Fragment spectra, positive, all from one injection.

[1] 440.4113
(97.068, 5)
(102.092, 19)
(109.101, 10) C8H13+
(121.064, 5)
(123.039, 16)
(123.079, 10)
(123.118, 6)
(131.084, 6) C10H11+
(135.116, 10) C10H15+
(137.057, 11)
(150.063, 5)
(177.090, 8)
(181.081, 7)
(193.086, 6)
(197.079, 9)
(209.078, 10)
(237.112, 7)
(251.129, 7)
(255.117, 9)
(267.120, 5)
(283.263, 80) C18H35O2+ (C9H19NO lost)
(284.265, 15)
(295.152, 9)
(300.283, 13)
(301.292, 6)
(340.321, 100) C21H42NO2+ (C6H12O lost)
(341.323, 24)
(440.409, 44) C27H54NO3+ precursor
Assignment: Best ion formula, uncertain: C27H54NO3+. A better scan would help confirm this. (p = 0.80). RT 5.2 min.

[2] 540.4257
(109.067, 12)
(123.040, 29)
(123.080, 22)
(123.115, 18) C9H15+
(137.056, 15)
(151.074, 11) C9H11O2+
(164.081, 12)
(169.085, 13) C9H13O3+
(179.069, 12)
(181.084, 18)
(195.098, 29)
(223.089, 12)
(237.111, 23)
(251.124, 24)
(253.141, 15) C14H21O4+
(267.123, 10)
(277.142, 13) C16H21O4+
(279.155, 11)
(283.115, 11) C14H19O6+
(283.264, 72) C18H35O2+
(293.139, 14) C16H21O5+
(295.111, 11)
(295.154, 13) C16H23O5+
(321.129, 10)
(340.321, 100) C21H42NO2+
(341.326, 29)
(436.283, 20)
(540.425, 15) C31H58NO6+ precursor
Assignment: Best ion formula, uncertain: C31H58NO6+. (p = 0.60). RT 5.3 min.

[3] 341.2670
(81.071, 10) C6H9+
(95.084, 15) C7H11+
(107.087, 11)
(109.101, 41) C8H13+
(111.080, 9) C7H11O+
(113.059, 11) C6H9O2+
(121.101, 19) C9H13+
(123.082, 18)
(123.117, 18) C9H15+
(133.100, 9) C10H13+
(135.116, 13) C10H15+
(137.095, 15) C9H13O+
(137.135, 6)
(139.072, 7)
(149.133, 6) C11H17+ (C9H20O4 lost)
(151.145, 7)
(153.090, 8) C9H13O2+ (C11H24O2 lost)
(177.163, 8) C13H21+ (C7H16O4 lost)
(181.083, 8)
(183.066, 9)
(189.162, 9)
(191.106, 7)
(209.081, 13)
(211.094, 8)
(249.111, 6)
(251.125, 7)
(321.277, 6)
(341.268, 100) C20H37O4+ precursor
Assignment: Best ion formula, uncertain: C20H37O4+. (p = 0.57). RT 5.6 min.

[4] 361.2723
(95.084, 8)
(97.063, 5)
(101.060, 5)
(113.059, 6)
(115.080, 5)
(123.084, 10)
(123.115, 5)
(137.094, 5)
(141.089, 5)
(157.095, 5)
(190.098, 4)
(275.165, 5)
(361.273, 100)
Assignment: Best ion formula, uncertain: C23H37O3+. A better scan would help confirm this. RT 5.6 min.

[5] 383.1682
(95.087, 23)
(97.064, 66) C6H9O+
(99.043, 30) C5H7O2+
(105.069, 30) C8H9+
(107.086, 23) C8H11+
(109.101, 22) C8H13+
(113.059, 24) C6H9O2+
(121.066, 30)
(123.043, 100)
(123.079, 41)
(123.116, 31) C9H15+
(125.021, 29)
(135.119, 38)
(137.058, 56)
(137.097, 27) C9H13O+
(139.074, 44) C8H11O2+
(164.082, 24)
(165.091, 28) C10H13O2+
(179.102, 24)
(181.084, 57)
(183.063, 91)
(193.085, 23)
(197.081, 39)
(237.109, 36)
(253.105, 36) C13H17O5+ (C6H10O3 lost)
(255.122, 74)
(381.189, 25)
(383.166, 26) C19H27O8+ precursor
Assignment: Best ion formula, uncertain: C19H27O8+. (p = 0.53). RT 5.6 min.

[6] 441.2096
(107.088, 53)
(109.101, 31) C8H13+
(111.045, 38) C6H7O2+
(121.062, 35)
(123.040, 100)
(123.079, 62)
(123.116, 48) C9H15+
(124.046, 28)
(137.059, 48)
(147.115, 29)
(157.096, 25)
(163.147, 26) C12H19+
(179.105, 49)
(181.084, 55)
(193.083, 59)
(195.061, 29) C8H12NaO4+
(195.099, 29)
(197.079, 52)
(209.082, 55)
(221.114, 35) C11H18NaO3+
(223.098, 36)
(237.109, 26)
(251.123, 40) C12H20NaO4+ (C8H14O5 lost)
(253.105, 46)
(267.120, 38)
(295.145, 34)
(311.147, 35)
(325.159, 27) C15H26NaO6+ (C5H8O3 lost)
Assignment: Best ion formula, uncertain: C20H34NaO9+. A better scan would help confirm this. (p = 0.72). RT 5.6 min.

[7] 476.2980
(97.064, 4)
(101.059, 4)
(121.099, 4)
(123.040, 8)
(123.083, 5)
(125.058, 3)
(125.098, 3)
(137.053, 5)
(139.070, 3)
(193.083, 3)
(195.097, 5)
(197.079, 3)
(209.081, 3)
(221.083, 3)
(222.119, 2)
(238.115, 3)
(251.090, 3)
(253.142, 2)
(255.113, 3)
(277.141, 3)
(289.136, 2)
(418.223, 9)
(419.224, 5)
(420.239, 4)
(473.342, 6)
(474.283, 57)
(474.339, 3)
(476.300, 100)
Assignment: Best ion formula, uncertain: C25H43NNaO6+. RT 5.9 min.

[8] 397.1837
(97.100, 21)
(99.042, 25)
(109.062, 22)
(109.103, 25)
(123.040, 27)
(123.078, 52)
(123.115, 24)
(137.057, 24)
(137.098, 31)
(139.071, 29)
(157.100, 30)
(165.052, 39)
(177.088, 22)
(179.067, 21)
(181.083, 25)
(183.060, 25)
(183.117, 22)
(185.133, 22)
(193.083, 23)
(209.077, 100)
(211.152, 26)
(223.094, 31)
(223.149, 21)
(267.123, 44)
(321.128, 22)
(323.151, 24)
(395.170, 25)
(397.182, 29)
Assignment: Small ions: 97.100 C7H13+. No confident formula. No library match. RT 5.9 min.

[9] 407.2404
(109.065, 6) C7H9O+
(119.086, 6) C9H11+
(157.100, 6) C12H13+
(161.132, 6) C12H17+
(173.095, 8) C12H13O+
(174.990, 6)
(181.101, 7) C14H13+
(183.116, 6) C14H15+
(185.131, 10)
(195.118, 11) C15H15+
(199.151, 9)
(209.135, 10)
(211.148, 11) C16H19+ (C5H17NaO6 lost)
(213.128, 24) C15H17O+ (C6H19NaO5 lost)
(214.131, 6)
(224.154, 6)
(227.148, 8)
(235.128, 7)
(241.153, 7)
(249.163, 11) C19H21+ (C2H15NaO6 lost)
(253.159, 20) C18H21O+ (C3H15NaO5 lost)
(267.175, 55) C19H23O+ (C2H13NaO5 lost)
(268.181, 100)
(269.186, 18)
(277.140, 6) C14H22NaO4+ (C7H14O2 lost)
(321.219, 6)
(405.292, 6)
(407.240, 27) C21H36NaO6+ precursor
Assignment: Best ion formula, uncertain: C21H36NaO6+. A better scan would help confirm this. (p = 0.78). RT 6.0 min.

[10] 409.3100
(107.086, 12) C8H11+
(113.059, 9) C6H9O2+
(121.061, 9)
(123.041, 12)
(123.078, 11)
(137.057, 7)
(157.102, 9) C12H13+
(161.096, 14) C11H13O+
(179.067, 11)
(185.135, 7)
(193.083, 14)
(195.100, 9)
(209.077, 7)
(209.133, 14) C16H17+
(211.145, 7)
(213.125, 15) C15H17O+ (C13H24O lost)
(214.136, 10)
(223.094, 8)
(224.156, 10)
(239.183, 10)
(241.157, 11) C17H21O+ (C11H20O lost)
(253.160, 20)
(267.174, 50) C19H23O+ (C9H18O lost)
(268.182, 100)
(269.188, 23)
(391.294, 11)
(407.233, 9)
(409.311, 74) C28H41O2+ precursor
Assignment: Best ion formula, uncertain: C28H41O2+. Class: Steroids and steroid derivatives. (p = 0.79). RT 6.0 min.

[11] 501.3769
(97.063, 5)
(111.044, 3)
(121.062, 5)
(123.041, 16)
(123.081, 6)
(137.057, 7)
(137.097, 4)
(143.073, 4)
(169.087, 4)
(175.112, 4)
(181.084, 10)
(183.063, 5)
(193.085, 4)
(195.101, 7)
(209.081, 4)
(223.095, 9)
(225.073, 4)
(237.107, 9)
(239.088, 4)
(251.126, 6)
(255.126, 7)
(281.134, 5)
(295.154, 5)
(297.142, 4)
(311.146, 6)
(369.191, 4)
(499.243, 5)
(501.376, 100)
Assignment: No confident formula. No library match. RT 6.1 min.

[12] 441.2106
(109.102, 58) C8H13+
(111.079, 27) C5H12NaO+
(121.061, 65)
(121.102, 37) C9H13+
(123.042, 100)
(123.078, 35)
(123.119, 37)
(137.057, 35)
(137.131, 30) C10H17+
(139.072, 40) C6H12NaO2+
(163.074, 35)
(167.069, 30)
(181.085, 45)
(193.084, 41)
(195.096, 27)
(197.079, 57)
(209.077, 40)
(223.095, 32)
(235.129, 29) C12H20NaO3+
(237.109, 92)
(251.124, 57) C12H20NaO4+ (C8H14O5 lost)
(253.105, 34)
(255.120, 58)
(267.121, 49)
(279.119, 27) C13H20NaO5+ (C7H14O4 lost)
(295.148, 43)
(311.147, 33)
(439.228, 33)
Assignment: Likely formula C20H34O9 ([M+Na]+, ion C20H34NaO9+). A better scan would help confirm this. (p = 0.81). RT 6.2 min.

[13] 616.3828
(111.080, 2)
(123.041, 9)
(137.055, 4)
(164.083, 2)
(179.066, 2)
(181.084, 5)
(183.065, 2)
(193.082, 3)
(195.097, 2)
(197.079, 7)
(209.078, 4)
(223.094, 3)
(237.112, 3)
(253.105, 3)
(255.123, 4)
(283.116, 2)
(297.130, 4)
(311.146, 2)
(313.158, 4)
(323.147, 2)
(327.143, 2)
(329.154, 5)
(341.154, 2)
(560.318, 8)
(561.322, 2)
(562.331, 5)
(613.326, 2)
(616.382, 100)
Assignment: Precursor loses C4H8 to 560.318. Formula candidates: C33H55NNaO8+ 0.10. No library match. RT 6.4 min.

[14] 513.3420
(121.063, 11)
(123.042, 30)
(133.063, 15) C9H9O+
(135.079, 19) C9H11O+
(137.057, 17)
(153.054, 20) C8H9O3+
(161.059, 40) C10H9O2+
(163.075, 63) C10H11O2+
(179.070, 33)
(181.049, 100) C9H9O4+
(181.085, 30)
(182.055, 14)
(189.054, 20) C11H9O3+
(191.069, 13) C11H11O3+
(193.083, 13)
(195.098, 15)
(197.079, 15)
(207.065, 91) C11H11O4+
(208.067, 14)
(209.080, 39)
(223.094, 14)
(225.076, 29) C11H13O5+
(235.060, 42) C12H11O5+
(235.128, 10)
(253.071, 34) C12H13O6+
(255.120, 12)
(263.126, 14) C15H19O4+
(267.120, 14)
Assignment: Best ion formula, uncertain: C28H49O8+. (p = 0.50). RT 6.4 min.

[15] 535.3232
(95.087, 13)
(123.040, 33)
(137.056, 20)
(163.072, 8) C8H12NaO2+
(177.087, 12) C9H14NaO2+
(179.104, 8) C9H16NaO2+
(181.084, 14)
(193.085, 10)
(195.099, 9)
(197.078, 16)
(209.079, 9)
(237.109, 20)
(239.089, 7) C10H16NaO5+
(251.127, 9) C14H19O4+
(253.103, 8) C11H18NaO5+
(255.125, 12)
(277.145, 9) C16H21O4+
(279.122, 9)
(291.158, 8)
(293.138, 8)
(295.116, 8)
(295.151, 8)
(475.336, 8)
(532.393, 19)
(533.266, 11)
(533.375, 14)
(533.414, 14)
(535.324, 100) C28H48NaO8+ precursor
Assignment: Best ion formula, uncertain: C28H48NaO8+. A better scan would help confirm this. (p = 0.77). RT 6.4 min.

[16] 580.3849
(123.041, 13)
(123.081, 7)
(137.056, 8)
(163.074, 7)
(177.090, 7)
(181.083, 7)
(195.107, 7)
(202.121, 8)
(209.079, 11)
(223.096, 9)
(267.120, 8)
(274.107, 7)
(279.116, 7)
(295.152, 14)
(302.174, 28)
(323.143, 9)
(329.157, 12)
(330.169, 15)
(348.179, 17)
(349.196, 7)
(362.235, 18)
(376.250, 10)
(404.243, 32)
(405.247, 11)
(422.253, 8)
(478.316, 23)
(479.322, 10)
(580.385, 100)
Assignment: No confident formula. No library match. RT 6.5 min.

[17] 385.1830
(115.073, 9)
(119.083, 11)
(121.061, 25)
(121.103, 9)
(123.041, 40)
(123.080, 19)
(137.056, 15)
(137.097, 10) C9H13O+
(138.063, 11)
(139.072, 11)
(161.134, 9)
(165.088, 10)
(179.070, 16)
(179.107, 21) C11H15O2+
(181.084, 17)
(183.061, 41)
(195.099, 10)
(197.078, 15)
(209.082, 14)
(223.096, 11)
(225.076, 11) C11H13O5+ (C8H16O3 lost)
(237.109, 14)
(253.138, 9)
(255.121, 100)
(256.125, 12)
(295.148, 13)
(383.201, 10)
(385.182, 15) C19H29O8+ precursor
Assignment: Best ion formula, uncertain: C19H29O8+. A better scan would help confirm this. (p = 0.70). RT 6.6 min.

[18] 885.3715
(91.053, 12) C7H7+
(119.086, 47) C9H11+
(123.041, 15)
(137.057, 19)
(181.083, 8)
(195.100, 10)
(197.078, 8)
(209.076, 10)
(223.097, 12)
(237.111, 10)
(253.105, 10) C13H17O5+
(253.145, 7)
(267.122, 11)
(295.154, 7) C16H23O5+
(377.055, 14)
(495.136, 8)
(571.167, 9)
(649.220, 24)
(650.215, 11)
(689.245, 35)
(690.259, 16)
(729.271, 8) C41H47O8P2+ (C12H12 lost)
(730.286, 8)
(767.288, 53)
(768.293, 21)
(807.326, 35)
(808.328, 17)
(885.369, 100) C53H59O8P2+ precursor
Assignment: Best ion formula, uncertain: C53H59O8P2+. (p = 0.68). RT 6.7 min.
Structure candidates for C53H58O8P2 [M+H]+, most likely first: CC(C)(c1ccccc1)c1ccc(OP2(=O)OCC3(CO2)COP(=O)(Oc2ccc(C(C)(C)c4ccccc4)cc2C(C)(C)c2ccccc2)OC3)c(C(C)(C)c2ccccc2)c1: 0.54 | none of these: 0.46

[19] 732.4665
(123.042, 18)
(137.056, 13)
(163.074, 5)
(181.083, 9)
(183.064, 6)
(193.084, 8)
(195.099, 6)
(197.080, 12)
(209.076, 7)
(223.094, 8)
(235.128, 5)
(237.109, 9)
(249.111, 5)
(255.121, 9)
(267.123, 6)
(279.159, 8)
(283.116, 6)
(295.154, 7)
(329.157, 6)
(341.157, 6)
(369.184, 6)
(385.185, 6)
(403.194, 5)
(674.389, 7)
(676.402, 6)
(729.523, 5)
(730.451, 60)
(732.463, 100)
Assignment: Formula candidates: C39H67NNaO10+ 0.11. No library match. RT 6.7 min.

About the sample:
Mass spectrometer: impact HD
This injection: method: LC-MS/MS, Bruker impact HD; run type: blank
Study: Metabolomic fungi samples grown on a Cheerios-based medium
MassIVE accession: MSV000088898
